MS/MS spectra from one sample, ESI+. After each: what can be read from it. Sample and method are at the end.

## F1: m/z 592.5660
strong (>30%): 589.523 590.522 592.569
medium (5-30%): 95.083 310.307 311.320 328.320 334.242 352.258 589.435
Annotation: Best ion formula, uncertain: C38H74NO3+. Much of the strong signal is not assigned to this ion. It comes off at 11.6 min.

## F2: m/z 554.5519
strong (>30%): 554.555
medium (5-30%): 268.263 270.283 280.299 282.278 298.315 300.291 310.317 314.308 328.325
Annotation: Unknown. It comes off at 11.6 min.

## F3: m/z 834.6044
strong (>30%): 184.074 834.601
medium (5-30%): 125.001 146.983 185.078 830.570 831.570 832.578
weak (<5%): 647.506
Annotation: Probably PC 40:6, C48H84NO8P, as [M+H]+. Confidence 0.80. It comes off at 11.6 min.
Assigned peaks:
  146.983 C4H4O4P+
  647.506 C36H72O7P+
  834.601 C48H85NO8P+ precursor

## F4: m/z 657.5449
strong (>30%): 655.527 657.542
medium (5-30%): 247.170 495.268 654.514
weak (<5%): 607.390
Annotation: Best ion formula, uncertain: C40H74NaO5+. A better scan would help confirm this. It comes off at 11.7 min.

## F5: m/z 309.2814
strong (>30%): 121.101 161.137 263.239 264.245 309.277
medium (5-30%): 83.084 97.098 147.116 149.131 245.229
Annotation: Probably FA 18:2 ethyl ester, C20H36O2, as [M+H]+. Confidence 0.74. It comes off at 11.7 min.
Assigned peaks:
  83.084 C6H11+
  121.101 C9H13+
  147.116 C11H15+
  263.239 C18H31O+ loss of C2H6O
  309.277 C20H37O2+ precursor

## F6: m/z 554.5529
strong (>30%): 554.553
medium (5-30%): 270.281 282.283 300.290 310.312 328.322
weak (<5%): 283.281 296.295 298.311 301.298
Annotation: Best ion formula, uncertain: C35H72NO3+. Confidence 0.55. It comes off at 11.7 min.
Assigned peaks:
  270.281 C17H36NO+
  296.295 C19H38NO+
  298.311 C19H40NO+
  300.290 C18H38NO2+
  310.312 C20H40NO+
  328.322 C20H42NO2+
  554.553 C35H72NO3+ precursor

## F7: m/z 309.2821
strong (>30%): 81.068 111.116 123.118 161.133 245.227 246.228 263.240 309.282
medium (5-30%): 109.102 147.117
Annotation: Best ion formula, uncertain: C20H37O2+. Confidence 0.80. It comes off at 11.7 min.
Assigned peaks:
  81.068 C6H9+
  109.102 C8H13+
  111.116 C8H15+
  123.118 C9H15+
  147.117 C11H15+
  161.133 C12H17+
  245.227 C18H29+ loss of C2H8O2

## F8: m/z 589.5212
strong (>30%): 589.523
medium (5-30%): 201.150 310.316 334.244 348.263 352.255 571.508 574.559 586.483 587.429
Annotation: Precursor loses H2O to 571.508. It comes off at 11.8 min.

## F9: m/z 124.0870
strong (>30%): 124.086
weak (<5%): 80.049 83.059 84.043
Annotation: The ion is C6H10N3+. A better scan would help confirm this. It comes off at 11.8 min.

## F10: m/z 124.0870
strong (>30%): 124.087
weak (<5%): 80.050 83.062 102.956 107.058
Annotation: The ion is C6H10N3+. It comes off at 11.8 min.

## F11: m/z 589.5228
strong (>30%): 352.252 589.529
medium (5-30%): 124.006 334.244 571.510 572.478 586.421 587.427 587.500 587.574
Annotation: Precursor loses H2O to 571.510. It comes off at 11.8 min.

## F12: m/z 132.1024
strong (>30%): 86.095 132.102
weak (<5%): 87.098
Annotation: [M+H]+ of C6H13NO2; probably Leucine, CC(C)CC(N)C(=O)O or a near isomer. Class: Carboxylic acids and derivatives. Confidence 0.72. It comes off at 11.9 min.
Assigned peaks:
  86.095 C5H12N+ loss of CH2O2
  132.102 C6H14NO2+ precursor
Structure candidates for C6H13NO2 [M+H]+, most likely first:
  Leucine, CC(C)CC(N)C(=O)O, p=72%
  Isoleucine, CCC(C)C(N)C(=O)O, p=5%
  something else, p=23%

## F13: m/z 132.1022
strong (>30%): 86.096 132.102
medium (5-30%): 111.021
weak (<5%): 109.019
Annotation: Tentatively Leucine, CC(C)CC(N)C(=O)O or a related isomer (C6H13NO2, [M+H]+). Class: Carboxylic acids and derivatives. Confidence 0.63. It comes off at 11.9 min.
Assigned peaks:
  86.096 C5H12N+ loss of CH2O2
  132.102 C6H14NO2+ precursor
Structure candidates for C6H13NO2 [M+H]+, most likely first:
  Leucine, CC(C)CC(N)C(=O)O, p=63%
  Isoleucine, CCC(C)C(N)C(=O)O, p=6%
  something else, p=31%

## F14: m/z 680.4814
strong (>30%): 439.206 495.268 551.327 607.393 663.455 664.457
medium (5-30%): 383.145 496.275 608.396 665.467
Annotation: Likely Tris(2,4-di-tert-butylphenyl)phosphate, CC(C)(C)c1ccc(OP(=O)(Oc2ccc(C(C)(C)C)cc2C(C)(C)C)Oc2ccc(C(C)(C)C)cc2C(C)(C)C)c(C(C)(C)C)c1 (C42H63O4P, [M+NH4]+). Class: Organic phosphoric acids and derivatives. Confidence 0.80. It comes off at 11.9 min.
Assigned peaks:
  439.206 C26H32O4P+
  495.268 C30H40O4P+
  551.327 C34H48O4P+
  607.393 C38H56O4P+ loss of C4H11N
  663.455 C42H64O4P+ loss of NH3
Structure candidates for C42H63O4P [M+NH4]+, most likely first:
  Tris(2,4-di-tert-butylphenyl)phosphate, CC(C)(C)c1ccc(OP(=O)(Oc2ccc(C(C)(C)C)cc2C(C)(C)C)Oc2ccc(C(C)(C)C)cc2C(C)(C)C)c(C(C)(C)C)c1, p=80%
  something else, p=20%

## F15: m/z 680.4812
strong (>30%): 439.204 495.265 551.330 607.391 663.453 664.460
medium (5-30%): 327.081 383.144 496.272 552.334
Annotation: Likely Tris(2,4-di-tert-butylphenyl)phosphate, CC(C)(C)c1ccc(OP(=O)(Oc2ccc(C(C)(C)C)cc2C(C)(C)C)Oc2ccc(C(C)(C)C)cc2C(C)(C)C)c(C(C)(C)C)c1 (C42H63O4P, [M+NH4]+). Class: Organic phosphoric acids and derivatives. Confidence 0.72. It comes off at 11.9 min.
Assigned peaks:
  383.144 C22H24O4P+
  439.204 C26H32O4P+
  495.265 C30H40O4P+
  551.330 C34H48O4P+
  607.391 C38H56O4P+ loss of C4H11N
  663.453 C42H64O4P+ loss of NH3
Structure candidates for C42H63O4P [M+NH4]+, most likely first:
  Tris(2,4-di-tert-butylphenyl)phosphate, CC(C)(C)c1ccc(OP(=O)(Oc2ccc(C(C)(C)C)cc2C(C)(C)C)Oc2ccc(C(C)(C)C)cc2C(C)(C)C)c(C(C)(C)C)c1, p=72%
  something else, p=28%

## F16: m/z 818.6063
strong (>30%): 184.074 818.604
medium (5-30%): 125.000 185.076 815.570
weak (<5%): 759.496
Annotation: C48H85NO7P+; most likely C48H84NO7P as [M+H]+. No structure assigned. Class: Glycerophospholipids. Confidence 0.75. It comes off at 11.9 min.
Assigned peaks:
  125.000 C2H6O4P+
  818.604 C48H85NO7P+ precursor

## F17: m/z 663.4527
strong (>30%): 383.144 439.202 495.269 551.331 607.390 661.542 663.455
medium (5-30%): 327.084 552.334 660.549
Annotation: Tentatively Tris(2,4-di-tert-butylphenyl)phosphate, CC(C)(C)c1ccc(OP(=O)(Oc2ccc(C(C)(C)C)cc2C(C)(C)C)Oc2ccc(C(C)(C)C)cc2C(C)(C)C)c(C(C)(C)C)c1 or a related isomer (C42H63O4P, [M+H]+). Class: Organic phosphoric acids and derivatives. Confidence 0.64. It comes off at 12.1 min.
Assigned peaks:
  383.144 C22H24O4P+
  439.202 C26H32O4P+
  495.269 C30H40O4P+
  551.331 C34H48O4P+
  607.390 C38H56O4P+ loss of C4H8
  663.455 C42H64O4P+ precursor
Structure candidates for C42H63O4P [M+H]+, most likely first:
  Tris(2,4-di-tert-butylphenyl)phosphate, CC(C)(C)c1ccc(OP(=O)(Oc2ccc(C(C)(C)C)cc2C(C)(C)C)Oc2ccc(C(C)(C)C)cc2C(C)(C)C)c(C(C)(C)C)c1, p=44%
  tris(3,5-ditert-butylphenyl) phosphate, CC(C)(C)c1cc(OP(=O)(Oc2cc(C(C)(C)C)cc(C(C)(C)C)c2)Oc2cc(C(C)(C)C)cc(C(C)(C)C)c2)cc(C(C)(C)C)c1, p=10%
  tris(3,4-ditert-butylphenyl) phosphate, CC(C)(C)c1ccc(OP(=O)(Oc2ccc(C(C)(C)C)c(C(C)(C)C)c2)Oc2ccc(C(C)(C)C)c(C(C)(C)C)c2)cc1C(C)(C)C, p=7%
  tris(2,5-ditert-butylphenyl) phosphate, CC(C)(C)c1ccc(C(C)(C)C)c(OP(=O)(Oc2cc(C(C)(C)C)ccc2C(C)(C)C)Oc2cc(C(C)(C)C)ccc2C(C)(C)C)c1, p=5%
  something else, p=34%

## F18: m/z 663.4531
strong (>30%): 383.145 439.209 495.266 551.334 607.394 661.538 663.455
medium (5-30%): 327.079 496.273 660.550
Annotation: Likely Tris(2,4-di-tert-butylphenyl)phosphate, CC(C)(C)c1ccc(OP(=O)(Oc2ccc(C(C)(C)C)cc2C(C)(C)C)Oc2ccc(C(C)(C)C)cc2C(C)(C)C)c(C(C)(C)C)c1 (C42H63O4P, [M+H]+). It comes off at 12.1 min.

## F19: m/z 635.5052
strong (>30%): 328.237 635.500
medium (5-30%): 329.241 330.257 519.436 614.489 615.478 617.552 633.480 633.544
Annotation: Best ion formula, uncertain: C40H68NaO4+. A better scan would help confirm this. It comes off at 12.1 min.

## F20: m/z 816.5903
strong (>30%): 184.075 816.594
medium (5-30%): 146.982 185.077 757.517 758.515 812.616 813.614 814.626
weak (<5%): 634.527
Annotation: Best ion formula, uncertain: C46H84NNaO7P+. Class: Glycerophospholipids. Confidence 0.85. It comes off at 12.2 min.
Assigned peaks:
  146.982 C2H5NaO4P+
  757.517 C43H75NaO7P+ loss of C3H9N
  758.515 C42H74NNaO7P+ loss of C4H10
  816.594 C46H84NNaO7P+ precursor

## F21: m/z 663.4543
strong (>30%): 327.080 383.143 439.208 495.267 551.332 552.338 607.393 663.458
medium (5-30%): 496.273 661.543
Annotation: Likely Tris(2,4-di-tert-butylphenyl)phosphate, CC(C)(C)c1ccc(OP(=O)(Oc2ccc(C(C)(C)C)cc2C(C)(C)C)Oc2ccc(C(C)(C)C)cc2C(C)(C)C)c(C(C)(C)C)c1 (C42H63O4P, [M+H]+). Class: Organic phosphoric acids and derivatives. Confidence 0.79. It comes off at 12.2 min.
Assigned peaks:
  383.143 C22H24O4P+
  495.267 C30H40O4P+
  551.332 C34H48O4P+
  607.393 C38H56O4P+ loss of C4H8
  663.458 C42H64O4P+ precursor
Structure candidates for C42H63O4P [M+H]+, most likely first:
  Tris(2,4-di-tert-butylphenyl)phosphate, CC(C)(C)c1ccc(OP(=O)(Oc2ccc(C(C)(C)C)cc2C(C)(C)C)Oc2ccc(C(C)(C)C)cc2C(C)(C)C)c(C(C)(C)C)c1, p=79%
  something else, p=21%

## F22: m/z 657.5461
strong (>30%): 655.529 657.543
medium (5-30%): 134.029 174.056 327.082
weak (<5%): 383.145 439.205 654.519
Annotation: Best ion formula, uncertain: C40H74NaO5+. A better scan would help confirm this. It comes off at 12.2 min.

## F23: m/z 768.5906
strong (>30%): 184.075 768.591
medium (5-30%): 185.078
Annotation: The ion is C44H83NO7P+. Class: Glycerophospholipids. Confidence 0.95. It comes off at 12.3 min.

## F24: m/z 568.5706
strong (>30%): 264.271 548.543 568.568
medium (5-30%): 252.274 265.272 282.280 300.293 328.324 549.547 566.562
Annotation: Best ion formula, uncertain: C36H74NO3+. A better scan would help confirm this. It comes off at 12.4 min.

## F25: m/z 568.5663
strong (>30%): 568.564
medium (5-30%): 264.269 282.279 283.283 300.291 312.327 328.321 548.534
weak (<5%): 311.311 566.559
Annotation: Probably Cer 36:0;O2, C36H73NO3, as [M+H]+. Confidence 0.71. It comes off at 12.4 min.
Assigned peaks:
  264.269 C18H34N+
  282.279 C18H36NO+
  300.291 C18H38NO2+
  312.327 C20H42NO+
  328.321 C20H42NO2+

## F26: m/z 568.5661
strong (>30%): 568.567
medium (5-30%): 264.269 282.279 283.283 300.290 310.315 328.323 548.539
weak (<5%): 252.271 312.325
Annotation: Probably Cer 36:0;O2, C36H73NO3, as [M+H]+. Confidence 0.71. It comes off at 12.5 min.
Assigned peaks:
  264.269 C18H34N+
  282.279 C18H36NO+
  300.290 C18H38NO2+
  312.325 C20H42NO+
  328.323 C20H42NO2+
  568.567 C36H74NO3+ precursor

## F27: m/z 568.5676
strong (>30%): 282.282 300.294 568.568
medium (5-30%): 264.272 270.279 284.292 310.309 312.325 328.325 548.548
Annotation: The ion is C36H74NO3+. It comes off at 12.5 min.

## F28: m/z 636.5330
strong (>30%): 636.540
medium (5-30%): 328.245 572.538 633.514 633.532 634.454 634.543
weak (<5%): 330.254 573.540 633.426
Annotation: Best ion formula, uncertain: C39H71O6+. What was isolated is the M+1 isotope of that ion. It comes off at 12.5 min.

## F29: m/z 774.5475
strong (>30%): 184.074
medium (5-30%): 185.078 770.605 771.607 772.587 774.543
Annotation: Best ion formula, uncertain: C45H77NO7P+. Class: Glycerophospholipids. Confidence 0.80. It comes off at 12.5 min.

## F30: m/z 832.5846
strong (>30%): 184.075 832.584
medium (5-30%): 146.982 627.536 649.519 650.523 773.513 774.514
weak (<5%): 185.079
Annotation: Best ion formula, uncertain: C46H84NNaO8P+. Class: Glycerophospholipids. Confidence 0.61. It comes off at 12.6 min.
Assigned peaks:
  146.982 C2H5NaO4P+
  773.513 C43H75NaO8P+ loss of C3H9N
  832.584 C46H84NNaO8P+ precursor

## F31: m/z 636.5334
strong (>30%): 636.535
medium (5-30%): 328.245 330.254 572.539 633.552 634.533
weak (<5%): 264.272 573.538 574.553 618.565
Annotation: Best ion formula, uncertain: C39H71O6+. What was isolated is the M+1 isotope of that ion. It comes off at 12.6 min.

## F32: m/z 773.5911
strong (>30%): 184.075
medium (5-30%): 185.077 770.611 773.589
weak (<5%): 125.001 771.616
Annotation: Best ion formula, uncertain: C43H83NO8P+. It comes off at 12.6 min.

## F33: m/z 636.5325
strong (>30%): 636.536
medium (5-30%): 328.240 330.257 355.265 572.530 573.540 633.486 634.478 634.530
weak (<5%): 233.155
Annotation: Best ion formula, uncertain: C39H71O6+. What was isolated is the M+1 isotope of that ion. It comes off at 12.6 min.

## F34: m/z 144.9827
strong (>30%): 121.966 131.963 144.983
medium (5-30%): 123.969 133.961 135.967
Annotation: Best ion formula, uncertain: C5H2N2NaS+. A better scan would help confirm this. Much of the strong signal is not assigned to this ion. It comes off at 12.7 min.

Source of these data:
Organism or sample type: Mus musculus
Acquired on: maXis
Preparation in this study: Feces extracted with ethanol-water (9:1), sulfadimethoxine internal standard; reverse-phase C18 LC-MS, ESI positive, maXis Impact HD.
Extract: ethanol-water (9:1)
Time: 11 months
Strain: C57Bl/6
Genotype: Iga knockout
Treatment: high-fat diet
Method: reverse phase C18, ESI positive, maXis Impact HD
Antibiotics: none
Material: feces
Health: obese no IgA
Project: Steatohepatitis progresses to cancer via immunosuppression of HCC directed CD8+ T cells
